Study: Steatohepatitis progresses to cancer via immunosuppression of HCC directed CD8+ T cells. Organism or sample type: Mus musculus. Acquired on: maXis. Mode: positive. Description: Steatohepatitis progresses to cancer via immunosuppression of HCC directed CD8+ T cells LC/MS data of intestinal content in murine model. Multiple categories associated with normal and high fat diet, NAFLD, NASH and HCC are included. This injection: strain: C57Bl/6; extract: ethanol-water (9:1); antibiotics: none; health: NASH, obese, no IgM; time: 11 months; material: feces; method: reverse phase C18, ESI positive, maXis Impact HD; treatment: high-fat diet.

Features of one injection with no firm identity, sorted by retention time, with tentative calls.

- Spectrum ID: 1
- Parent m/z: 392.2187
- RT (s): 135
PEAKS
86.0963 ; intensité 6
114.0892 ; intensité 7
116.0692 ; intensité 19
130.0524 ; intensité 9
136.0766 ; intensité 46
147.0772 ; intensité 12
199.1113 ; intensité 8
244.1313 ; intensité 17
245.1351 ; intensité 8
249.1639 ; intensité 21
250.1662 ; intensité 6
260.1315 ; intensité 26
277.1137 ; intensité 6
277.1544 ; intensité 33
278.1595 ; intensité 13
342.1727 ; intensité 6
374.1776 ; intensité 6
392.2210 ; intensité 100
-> Ion formula probably C20H30N3O5+. This scan alone may not settle the call.
Annotated peaks: 392.2210: C20H30N3O5+ (precursor); 277.1544: C15H21N2O3+; 249.1639: C19H21+; 244.1313: C10H18N3O4+; 147.0772: C5H11N2O3+; 136.0766: C8H10NO+; 86.0963: C5H12N+
Candidates for C20H29N3O5 [M+H]+, with the chance of each: Tyr-Leu-Pro, CC(C)CC(NC(=O)C(N)Cc1ccc(O)cc1)C(=O)N1CCCC1C(=O)O, p=14%; Tyr-Ile-Pro, CCC(C)C(NC(=O)C(N)Cc1ccc(O)cc1)C(=O)N1CCCC1C(=O)O, p=12%; Leu-Tyr-Pro, CC(C)CC(N)C(=O)NC(Cc1ccc(O)cc1)C(=O)N1CCCC1C(=O)O, p=9%; Ile-Tyr-Pro, CCC(C)C(N)C(=O)NC(Cc1ccc(O)cc1)C(=O)N1CCCC1C(=O)O, p=5%; not listed, p=60%

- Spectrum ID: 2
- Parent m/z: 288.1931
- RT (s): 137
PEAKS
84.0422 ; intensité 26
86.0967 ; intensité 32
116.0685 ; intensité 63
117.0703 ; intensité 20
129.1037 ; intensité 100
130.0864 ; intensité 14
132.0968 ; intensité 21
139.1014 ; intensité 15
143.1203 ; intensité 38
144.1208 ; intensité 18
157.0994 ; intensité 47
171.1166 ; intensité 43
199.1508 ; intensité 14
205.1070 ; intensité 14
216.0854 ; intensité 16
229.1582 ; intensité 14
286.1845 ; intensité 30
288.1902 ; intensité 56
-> Composition C13H26N3O4+; not identified further. This scan alone may not settle the call.

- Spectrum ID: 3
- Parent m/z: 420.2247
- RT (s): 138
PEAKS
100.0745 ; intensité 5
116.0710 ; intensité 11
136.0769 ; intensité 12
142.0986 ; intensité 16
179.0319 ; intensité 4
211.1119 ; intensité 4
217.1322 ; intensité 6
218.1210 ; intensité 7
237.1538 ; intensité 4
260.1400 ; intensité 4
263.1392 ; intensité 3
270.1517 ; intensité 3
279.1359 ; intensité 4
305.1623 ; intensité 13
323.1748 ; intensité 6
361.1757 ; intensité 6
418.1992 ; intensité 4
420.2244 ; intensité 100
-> C20H30N5O5+; most likely C20H29N5O5 as [M+H]+. No structure assigned. This scan alone may not settle the call.
Annotated peaks: 420.2244: C20H30N5O5+ (precursor); 361.1757: C19H25N2O5+ (CH5N3 lost); 323.1748: C15H23N4O4+ (C5H7NO lost); 305.1623: C15H21N4O3+; 279.1359: C14H19N2O4+; 270.1517: C17H20NO2+; 263.1392: C14H19N2O3+; 260.1400: C14H18N3O2+; 211.1119: C15H15O+; 142.0986: C6H12N3O+; 136.0769: C8H10NO+; 116.0710: C5H10NO2+
Candidates for C20H29N5O5 [M+H]+, with the chance of each: NC(N)=NCCCCC(=O)NC(Cc1ccc(O)cc1)C(=O)N1CCCC1C(=O)O (in silico), p=16%; not listed, p=84%

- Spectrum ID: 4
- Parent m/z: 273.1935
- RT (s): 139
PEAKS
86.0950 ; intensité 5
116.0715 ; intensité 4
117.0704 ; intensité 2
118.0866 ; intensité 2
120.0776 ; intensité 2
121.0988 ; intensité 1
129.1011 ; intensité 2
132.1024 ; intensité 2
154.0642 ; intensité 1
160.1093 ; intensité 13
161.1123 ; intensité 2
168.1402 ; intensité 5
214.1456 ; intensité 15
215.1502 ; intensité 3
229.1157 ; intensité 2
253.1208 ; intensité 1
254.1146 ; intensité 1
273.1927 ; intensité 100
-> C12H25N4O3+; most likely C12H24N4O3 as [M+H]+. No structure assigned. Class: Carboxylic acids and derivatives. This scan alone may not settle the call.
Annotated peaks: 273.1927: C12H25N4O3+ (precursor); 214.1456: C11H20NO3+ (CH5N3 lost); 168.1402: C10H18NO+; 160.1093: C6H14N3O2+; 132.1024: C6H14NO2+; 129.1011: C6H13N2O+; 121.0988: C4H13N2O2+; 120.0776: C3H10N3O2+; 118.0866: C5H12NO2+; 117.0704: C9H9+; 116.0715: C5H10NO2+; 86.0950: C5H12N+
Candidates for C12H24N4O3 [M+H]+, with the chance of each: CCC(C)C(NC(=O)CCCCNC(=N)N)C(=O)O (in silico), p=11%; CC(C)CC(NC(=O)CCCCNC(=N)N)C(=O)O (in silico), p=7%; not listed, p=82%

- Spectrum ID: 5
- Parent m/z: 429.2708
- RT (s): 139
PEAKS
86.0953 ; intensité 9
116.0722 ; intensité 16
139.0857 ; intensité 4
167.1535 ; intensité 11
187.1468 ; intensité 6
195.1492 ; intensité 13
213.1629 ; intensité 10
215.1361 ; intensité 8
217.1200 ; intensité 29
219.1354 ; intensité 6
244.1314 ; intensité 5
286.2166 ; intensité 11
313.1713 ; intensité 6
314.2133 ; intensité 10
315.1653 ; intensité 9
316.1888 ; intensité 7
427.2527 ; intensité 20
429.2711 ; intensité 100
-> C20H37N4O6+; most likely C20H36N4O6 as [M+H]+. No structure assigned. Class: Polypeptides. This scan alone may not settle the call.
Annotated peaks: 429.2711: C20H37N4O6+ (precursor); 315.1653: C13H23N4O5+; 244.1314: C10H18N3O4+; 219.1354: C9H19N2O4+; 217.1200: C9H17N2O4+; 195.1492: C11H19N2O+; 167.1535: C10H19N2+; 139.0857: C7H11N2O+; 116.0722: C5H10NO2+; 86.0953: C5H12N+

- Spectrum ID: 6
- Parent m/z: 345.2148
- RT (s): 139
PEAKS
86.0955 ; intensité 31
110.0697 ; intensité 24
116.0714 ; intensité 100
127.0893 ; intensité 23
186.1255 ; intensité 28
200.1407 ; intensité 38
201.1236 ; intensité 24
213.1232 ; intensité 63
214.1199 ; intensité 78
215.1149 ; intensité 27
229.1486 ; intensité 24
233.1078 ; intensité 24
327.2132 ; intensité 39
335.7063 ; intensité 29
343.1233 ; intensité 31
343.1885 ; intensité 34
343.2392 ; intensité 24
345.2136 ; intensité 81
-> C15H29N4O5+; most likely C15H28N4O5 as [M+H]+. No structure assigned. This scan alone may not settle the call.
Annotated peaks: 345.2136: C15H29N4O5+ (precursor); 215.1149: C8H15N4O3+; 214.1199: C9H16N3O3+; 213.1232: C10H17N2O3+; 201.1236: C9H17N2O3+; 200.1407: C9H18N3O2+; 186.1255: C8H16N3O2+; 116.0714: C5H10NO2+; 86.0955: C5H12N+

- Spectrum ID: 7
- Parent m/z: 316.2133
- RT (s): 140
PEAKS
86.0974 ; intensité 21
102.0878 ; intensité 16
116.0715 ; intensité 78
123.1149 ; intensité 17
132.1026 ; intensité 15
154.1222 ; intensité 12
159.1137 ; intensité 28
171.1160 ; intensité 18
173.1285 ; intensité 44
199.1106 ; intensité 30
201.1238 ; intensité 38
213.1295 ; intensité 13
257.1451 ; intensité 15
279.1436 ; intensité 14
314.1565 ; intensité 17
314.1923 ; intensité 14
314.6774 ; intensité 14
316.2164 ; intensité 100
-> Ion formula probably C16H30NO5+. This scan alone may not settle the call.

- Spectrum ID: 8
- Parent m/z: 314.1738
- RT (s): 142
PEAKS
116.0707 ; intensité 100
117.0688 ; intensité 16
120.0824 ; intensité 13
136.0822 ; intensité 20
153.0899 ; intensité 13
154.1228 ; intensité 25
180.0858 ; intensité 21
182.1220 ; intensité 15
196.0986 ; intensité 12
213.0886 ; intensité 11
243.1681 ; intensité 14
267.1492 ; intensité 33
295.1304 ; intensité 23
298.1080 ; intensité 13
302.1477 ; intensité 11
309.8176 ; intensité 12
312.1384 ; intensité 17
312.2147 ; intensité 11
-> Small ions: 116.0707 C5H10NO2+. Formula: undetermined. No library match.

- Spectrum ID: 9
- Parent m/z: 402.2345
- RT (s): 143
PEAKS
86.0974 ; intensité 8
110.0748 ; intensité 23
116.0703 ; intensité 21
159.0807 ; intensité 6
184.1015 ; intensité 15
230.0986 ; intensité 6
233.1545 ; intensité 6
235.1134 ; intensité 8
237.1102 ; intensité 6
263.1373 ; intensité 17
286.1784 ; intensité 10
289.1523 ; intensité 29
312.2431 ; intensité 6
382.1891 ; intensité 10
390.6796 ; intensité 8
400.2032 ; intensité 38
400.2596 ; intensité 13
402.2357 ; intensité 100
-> Small ions: 116.0703 C5H10NO2+, 86.0974 C5H12N+. Possible markers: 86.0974 (leucine or isoleucine immonium). Formula: undetermined. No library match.

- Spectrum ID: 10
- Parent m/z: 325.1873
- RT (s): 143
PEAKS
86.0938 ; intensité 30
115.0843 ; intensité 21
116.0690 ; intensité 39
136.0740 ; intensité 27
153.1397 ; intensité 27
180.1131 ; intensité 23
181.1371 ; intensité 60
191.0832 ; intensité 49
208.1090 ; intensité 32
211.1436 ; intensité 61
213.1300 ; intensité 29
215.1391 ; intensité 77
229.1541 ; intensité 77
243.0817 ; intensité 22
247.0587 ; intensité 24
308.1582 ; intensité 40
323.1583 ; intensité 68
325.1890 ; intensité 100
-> Ion formula probably C15H25N4O4+. This ion alone may not settle the call.
Annotated peaks: 325.1890: C15H25N4O4+ (precursor); 229.1541: C11H21N2O3+ (C4H4N2O lost); 215.1391: C10H19N2O3+; 211.1436: C11H19N2O2+; 208.1090: C10H14N3O2+; 191.0832: C10H11N2O2+; 180.1131: C9H14N3O+; 153.1397: C9H17N2+

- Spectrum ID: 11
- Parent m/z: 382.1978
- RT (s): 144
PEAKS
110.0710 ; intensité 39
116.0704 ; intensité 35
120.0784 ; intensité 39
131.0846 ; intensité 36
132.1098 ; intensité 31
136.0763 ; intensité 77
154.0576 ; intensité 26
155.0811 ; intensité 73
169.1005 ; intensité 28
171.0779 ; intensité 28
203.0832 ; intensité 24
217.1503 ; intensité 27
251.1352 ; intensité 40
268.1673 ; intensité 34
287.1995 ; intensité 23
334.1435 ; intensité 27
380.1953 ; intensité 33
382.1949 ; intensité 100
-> Ion formula probably C16H29N3NaO6+. This ion alone may not settle the call.
Annotated peaks: 382.1949: C16H29N3NaO6+ (precursor); 287.1995: C14H27N2O4+ (C2H2NNaO2 lost); 268.1673: C13H22N3O3+; 251.1352: C11H20N2NaO3+; 154.0576: C4H9N3NaO2+; 136.0763: C8H10NO+; 116.0704: C5H10NO2+

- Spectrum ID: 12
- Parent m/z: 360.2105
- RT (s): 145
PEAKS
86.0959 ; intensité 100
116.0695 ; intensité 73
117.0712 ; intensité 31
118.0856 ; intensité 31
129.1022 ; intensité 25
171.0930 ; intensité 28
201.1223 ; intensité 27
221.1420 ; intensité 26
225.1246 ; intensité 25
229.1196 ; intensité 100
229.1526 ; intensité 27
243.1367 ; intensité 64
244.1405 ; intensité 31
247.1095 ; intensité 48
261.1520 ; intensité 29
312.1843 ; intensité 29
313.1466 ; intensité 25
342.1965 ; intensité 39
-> C16H30N3O6+; most likely C16H29N3O6 as [M+H]+. No structure assigned. This scan alone may not settle the call.
Annotated peaks: 247.1095: C13H15N2O3+; 243.1367: C11H19N2O4+; 229.1196: C10H17N2O4+; 225.1246: C11H17N2O3+; 201.1223: C9H17N2O3+; 171.0930: C11H11N2+; 129.1022: C6H13N2O+; 118.0856: C5H12NO2+; 116.0695: C5H10NO2+; 86.0959: C5H12N+

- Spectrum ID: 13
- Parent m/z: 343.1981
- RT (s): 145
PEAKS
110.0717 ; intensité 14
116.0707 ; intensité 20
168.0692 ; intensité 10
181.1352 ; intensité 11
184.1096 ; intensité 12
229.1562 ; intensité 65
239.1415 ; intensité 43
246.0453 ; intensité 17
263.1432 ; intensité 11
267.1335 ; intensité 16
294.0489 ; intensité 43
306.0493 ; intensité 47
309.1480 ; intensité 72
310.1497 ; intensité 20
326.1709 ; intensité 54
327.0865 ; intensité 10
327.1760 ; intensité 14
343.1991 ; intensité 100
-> C15H27N4O5+; most likely C15H26N4O5 as [M+H]+. No structure assigned.

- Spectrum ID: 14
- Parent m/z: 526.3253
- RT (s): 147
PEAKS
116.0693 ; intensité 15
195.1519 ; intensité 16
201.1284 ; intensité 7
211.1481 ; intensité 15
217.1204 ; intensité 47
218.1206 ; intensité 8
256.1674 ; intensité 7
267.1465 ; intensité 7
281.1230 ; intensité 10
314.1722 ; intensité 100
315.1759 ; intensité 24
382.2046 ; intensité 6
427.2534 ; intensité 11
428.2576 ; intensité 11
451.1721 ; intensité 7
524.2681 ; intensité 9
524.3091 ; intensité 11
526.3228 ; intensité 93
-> C25H44N5O7+; most likely C25H43N5O7 as [M+H]+. No structure assigned. This scan alone may not settle the call.
Annotated peaks: 526.3228: C25H44N5O7+ (precursor); 428.2576: C24H34N3O4+ (CH10N2O3 lost); 427.2534: C20H35N4O6+ (C5H9NO lost); 382.2046: C23H28NO4+; 314.1722: C14H24N3O5+; 256.1674: C12H22N3O3+; 218.1206: C13H16NO2+; 217.1204: C9H17N2O4+; 211.1481: C16H19+; 201.1284: C14H17O+; 195.1519: C11H19N2O+
Candidates for C25H43N5O7 [M+H]+, with the chance of each: CCC(C)C(NC(=O)C(N)C(C)C)C(=O)N1CCCC1C(=O)N1CCCC1C(=O)NC(C(=O)O)C(C)O (in silico), p=8%; CC(C)CC(NC(=O)C(N)C(C)C)C(=O)N1CCCC1C(=O)N1CCCC1C(=O)NC(C(=O)O)C(C)O (in silico), p=6%; not listed, p=86%

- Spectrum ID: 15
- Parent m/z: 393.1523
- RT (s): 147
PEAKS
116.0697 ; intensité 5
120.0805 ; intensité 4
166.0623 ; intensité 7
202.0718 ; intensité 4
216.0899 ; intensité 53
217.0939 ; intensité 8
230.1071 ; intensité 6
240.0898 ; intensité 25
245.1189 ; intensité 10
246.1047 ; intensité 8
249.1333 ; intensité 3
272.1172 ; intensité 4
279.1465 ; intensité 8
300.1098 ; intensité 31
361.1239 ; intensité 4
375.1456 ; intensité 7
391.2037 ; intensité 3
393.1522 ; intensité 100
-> Tentatively COC(=O)NC(C(=O)OC)C(O)Cc1c(C)nc2n(C)c3nc[nH]c3c(=O)n12 (C16H20N6O6, [M+H]+). This scan alone may not settle the call.
Annotated peaks: 393.1522: C16H21N6O6+ (precursor); 375.1456: C16H19N6O5+ (H2O lost); 361.1239: C15H17N6O5+ (CH4O lost); 300.1098: C14H14N5O3+ (C2H7NO3 lost); 279.1465: C13H19N4O3+; 272.1172: C13H14N5O2+; 166.0623: C7H8N3O2+; 120.0805: C8H10N+
Candidates for C16H20N6O6 [M+H]+, with the chance of each: COC(=O)NC(C(=O)OC)C(O)Cc1c(C)nc2n(C)c3nc[nH]c3c(=O)n12, p=60%; not listed, p=40%

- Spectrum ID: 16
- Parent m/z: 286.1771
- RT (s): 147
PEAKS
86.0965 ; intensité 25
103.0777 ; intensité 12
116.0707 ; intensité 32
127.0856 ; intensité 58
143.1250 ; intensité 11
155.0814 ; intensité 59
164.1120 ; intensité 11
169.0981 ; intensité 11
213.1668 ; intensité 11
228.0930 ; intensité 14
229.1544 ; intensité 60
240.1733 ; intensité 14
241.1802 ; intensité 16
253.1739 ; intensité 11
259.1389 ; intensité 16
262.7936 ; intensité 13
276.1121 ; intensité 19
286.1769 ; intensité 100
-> Ion formula probably C13H24N3O4+.
Annotated peaks: 286.1769: C13H24N3O4+ (precursor); 240.1733: C12H22N3O2+ (CH2O2 lost); 229.1544: C11H21N2O3+ (C2H3NO lost); 169.0981: C8H13N2O2+; 155.0814: C7H11N2O2+; 127.0856: C6H11N2O+; 116.0707: C5H10NO2+; 86.0965: C5H12N+
Candidates for C13H23N3O4 [M+H]+, with the chance of each: Gly-Pro-Leu, CC(C)CC(NC(=O)C1CCCN1C(=O)CN)C(=O)O, p=14%; CC(C)CC(N)C(=O)NCC(=O)N1CCCC1C(=O)O, p=7%; Gly-Pro-Ile, CCC(C)C(NC(=O)C1CCCN1C(=O)CN)C(=O)O, p=5%; not listed, p=74%

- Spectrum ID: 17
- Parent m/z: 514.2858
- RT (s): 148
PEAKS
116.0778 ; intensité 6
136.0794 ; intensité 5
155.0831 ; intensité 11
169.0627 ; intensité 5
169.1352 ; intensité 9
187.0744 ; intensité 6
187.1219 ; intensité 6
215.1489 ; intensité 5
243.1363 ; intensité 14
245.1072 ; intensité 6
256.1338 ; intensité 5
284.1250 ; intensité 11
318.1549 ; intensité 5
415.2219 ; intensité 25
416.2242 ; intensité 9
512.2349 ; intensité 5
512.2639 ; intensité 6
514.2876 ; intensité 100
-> C23H40N5O8+; most likely C23H39N5O8 as [M+H]+. No structure assigned. This scan alone may not settle the call.
Annotated peaks: 514.2876: C23H40N5O8+ (precursor); 415.2219: C18H31N4O7+ (C5H9NO lost); 318.1549: C14H24NO7+; 284.1250: C12H18N3O5+; 256.1338: C16H18NO2+; 245.1072: C17H13N2+; 215.1489: C9H19N4O2+; 187.1219: C12H15N2+; 169.1352: C9H17N2O+; 169.0627: C7H9N2O3+; 155.0831: C7H11N2O2+

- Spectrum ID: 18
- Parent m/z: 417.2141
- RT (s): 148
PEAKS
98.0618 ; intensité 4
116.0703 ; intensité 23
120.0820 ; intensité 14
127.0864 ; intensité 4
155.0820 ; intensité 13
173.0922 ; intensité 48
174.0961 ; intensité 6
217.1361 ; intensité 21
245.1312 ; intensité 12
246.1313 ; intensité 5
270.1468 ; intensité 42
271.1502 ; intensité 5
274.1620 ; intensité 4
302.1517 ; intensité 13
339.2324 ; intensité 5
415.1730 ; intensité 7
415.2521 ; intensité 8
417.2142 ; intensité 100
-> [M+H]+ of C21H28N4O5; probably NC(Cc1ccccc1)C(=O)N1CCCC1C(=O)NCC(=O)N1CCCC1C(=O)O or a near isomer.
Annotated peaks: 417.2142: C21H29N4O5+ (precursor); 302.1517: C16H20N3O3+; 274.1620: C20H20N+; 270.1468: C12H20N3O4+; 246.1313: C18H16N+; 217.1361: C13H17N2O+; 173.0922: C7H13N2O3+; 155.0820: C7H11N2O2+; 127.0864: C6H11N2O+; 120.0820: C8H10N+; 116.0703: C5H10NO2+; 98.0618: C5H8NO+
Candidates for C21H28N4O5 [M+H]+, with the chance of each: NC(Cc1ccccc1)C(=O)N1CCCC1C(=O)NCC(=O)N1CCCC1C(=O)O, p=71%; not listed, p=29%

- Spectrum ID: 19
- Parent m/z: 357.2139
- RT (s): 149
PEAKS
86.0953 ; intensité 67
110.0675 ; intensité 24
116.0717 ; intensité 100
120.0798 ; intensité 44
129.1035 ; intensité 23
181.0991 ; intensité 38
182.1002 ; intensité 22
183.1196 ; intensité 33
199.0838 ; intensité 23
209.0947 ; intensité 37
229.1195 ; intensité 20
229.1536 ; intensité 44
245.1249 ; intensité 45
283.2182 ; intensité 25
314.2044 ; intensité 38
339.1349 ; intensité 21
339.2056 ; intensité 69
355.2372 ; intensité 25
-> Ion formula probably C16H29N4O5+. This spectrum alone may not be enough to confirm it.
Annotated peaks: 339.2056: C16H27N4O4+ (H2O lost); 245.1249: C9H17N4O4+; 229.1536: C11H21N2O3+; 229.1195: C10H17N2O4+; 199.0838: C7H11N4O3+; 181.0991: C9H13N2O2+; 129.1035: C6H13N2O+; 120.0798: C8H10N+; 116.0717: C5H10NO2+; 86.0953: C5H12N+

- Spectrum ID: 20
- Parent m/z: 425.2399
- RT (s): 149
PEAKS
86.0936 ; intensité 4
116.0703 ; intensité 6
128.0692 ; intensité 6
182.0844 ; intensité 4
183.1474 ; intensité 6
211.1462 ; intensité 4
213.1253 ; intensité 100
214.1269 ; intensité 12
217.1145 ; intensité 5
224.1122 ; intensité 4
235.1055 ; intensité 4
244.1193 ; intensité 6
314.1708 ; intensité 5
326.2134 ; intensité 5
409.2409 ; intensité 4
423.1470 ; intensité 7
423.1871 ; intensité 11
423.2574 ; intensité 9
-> Ion formula probably C20H33N4O6+. This scan alone may not settle the call.
Annotated peaks: 314.1708: C14H24N3O5+; 244.1193: C11H18NO5+; 213.1253: C10H17N2O3+; 211.1462: C11H19N2O2+; 116.0703: C5H10NO2+

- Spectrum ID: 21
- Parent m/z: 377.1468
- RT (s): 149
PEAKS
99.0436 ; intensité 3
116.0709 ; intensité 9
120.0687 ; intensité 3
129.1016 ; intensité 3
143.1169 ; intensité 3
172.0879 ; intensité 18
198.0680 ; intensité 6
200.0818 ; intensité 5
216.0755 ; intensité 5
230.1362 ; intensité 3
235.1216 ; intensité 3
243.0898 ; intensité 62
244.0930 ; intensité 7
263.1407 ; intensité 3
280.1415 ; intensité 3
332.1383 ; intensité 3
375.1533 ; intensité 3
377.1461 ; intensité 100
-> Likely Riboflavin, Cc1cc2nc3c(=O)[nH]c(=O)nc-3n(CC(O)C(O)C(O)CO)c2cc1C (C17H20N4O6, [M+H]+).
Annotated peaks: 377.1461: C17H21N4O6+ (precursor); 263.1407: C14H19N2O3+; 200.0818: C11H10N3O+; 198.0680: C11H8N3O+; 172.0879: C10H10N3+; 143.1169: C7H15N2O+; 129.1016: C6H13N2O+; 116.0709: C5H10NO2+; 99.0436: C5H7O2+
Candidates for C17H20N4O6 [M+H]+, with the chance of each: Riboflavin, Cc1cc2nc3c(=O)[nH]c(=O)nc-3n(CC(O)C(O)C(O)CO)c2cc1C, p=88%; not listed, p=12%

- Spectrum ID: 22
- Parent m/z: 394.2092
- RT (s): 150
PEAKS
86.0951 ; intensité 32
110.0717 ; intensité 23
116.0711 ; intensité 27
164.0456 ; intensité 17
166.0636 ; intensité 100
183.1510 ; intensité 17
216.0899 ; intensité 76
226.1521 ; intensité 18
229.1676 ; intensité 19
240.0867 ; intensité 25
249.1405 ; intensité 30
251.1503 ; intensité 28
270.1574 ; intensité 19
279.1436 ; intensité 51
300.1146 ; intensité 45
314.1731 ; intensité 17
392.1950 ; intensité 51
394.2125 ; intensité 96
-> Ion formula probably C18H28N5O5+. This scan alone may not settle the call.
Annotated peaks: 394.2125: C18H28N5O5+ (precursor); 314.1731: C14H24N3O5+ (C4H4N2 lost); 279.1436: C13H19N4O3+; 270.1574: C11H20N5O3+; 251.1503: C12H19N4O2+; 249.1405: C17H17N2+; 240.0867: C11H14NO5+; 229.1676: C10H21N4O2+; 226.1521: C6H20N5O4+; 183.1510: C10H19N2O+; 164.0456: C7H6N3O2+; 116.0711: C5H10NO2+; 110.0717: C5H8N3+; 86.0951: C5H12N+

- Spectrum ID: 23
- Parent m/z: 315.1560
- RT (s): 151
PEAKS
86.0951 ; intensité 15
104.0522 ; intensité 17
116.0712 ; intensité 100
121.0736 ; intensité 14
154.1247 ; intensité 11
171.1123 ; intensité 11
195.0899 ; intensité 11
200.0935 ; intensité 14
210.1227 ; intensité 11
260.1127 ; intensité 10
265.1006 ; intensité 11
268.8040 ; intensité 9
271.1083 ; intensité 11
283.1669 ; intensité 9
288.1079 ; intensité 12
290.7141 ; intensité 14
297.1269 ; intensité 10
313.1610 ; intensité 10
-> Ion formula probably C14H23N2O6+. This scan alone may not settle the call.
Annotated peaks: 260.1127: C11H18NO6+ (C3H5N lost); 200.0935: C9H14NO4+; 171.1123: C8H15N2O2+; 154.1247: C9H16NO+; 116.0712: C5H10NO2+; 86.0951: C5H12N+

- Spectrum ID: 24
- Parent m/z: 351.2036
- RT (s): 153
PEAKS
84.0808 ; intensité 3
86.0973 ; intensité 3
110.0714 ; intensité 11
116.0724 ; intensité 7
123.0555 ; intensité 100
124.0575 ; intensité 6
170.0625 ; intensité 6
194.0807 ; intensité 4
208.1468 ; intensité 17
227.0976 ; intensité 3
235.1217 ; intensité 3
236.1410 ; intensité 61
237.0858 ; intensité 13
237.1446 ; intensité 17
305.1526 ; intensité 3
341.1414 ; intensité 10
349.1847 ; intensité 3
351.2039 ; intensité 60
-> Ion formula probably C17H27N4O4+.
Annotated peaks: 351.2039: C17H27N4O4+ (precursor); 237.0858: C11H13N2O4+; 236.1410: C12H18N3O2+; 170.0625: C11H8NO+; 123.0555: C6H7N2O+; 116.0724: C5H10NO2+; 110.0714: C5H8N3+

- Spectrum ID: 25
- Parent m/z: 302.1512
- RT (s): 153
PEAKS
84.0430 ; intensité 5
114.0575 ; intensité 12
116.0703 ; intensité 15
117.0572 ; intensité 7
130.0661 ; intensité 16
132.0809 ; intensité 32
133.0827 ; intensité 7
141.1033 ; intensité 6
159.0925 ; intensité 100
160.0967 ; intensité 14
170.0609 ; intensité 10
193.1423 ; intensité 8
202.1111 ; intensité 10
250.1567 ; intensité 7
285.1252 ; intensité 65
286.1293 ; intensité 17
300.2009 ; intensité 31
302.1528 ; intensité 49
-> Tentatively trp-pro, NC(Cc1c[nH]c2ccccc12)C(=O)N1CCCC1C(=O)O or a related isomer (C16H19N3O3, [M+H]+).
Annotated peaks: 302.1528: C16H20N3O3+ (precursor); 285.1252: C16H17N2O3+ (NH3 lost); 170.0609: C11H8NO+; 159.0925: C10H11N2+; 141.1033: C7H13N2O+; 132.0809: C9H10N+; 130.0661: C9H8N+; 116.0703: C5H10NO2+; 84.0430: C4H6NO+
Candidates for C16H19N3O3 [M+H]+, with the chance of each: trp-pro, NC(Cc1c[nH]c2ccccc12)C(=O)N1CCCC1C(=O)O, p=60%; not listed, p=40%
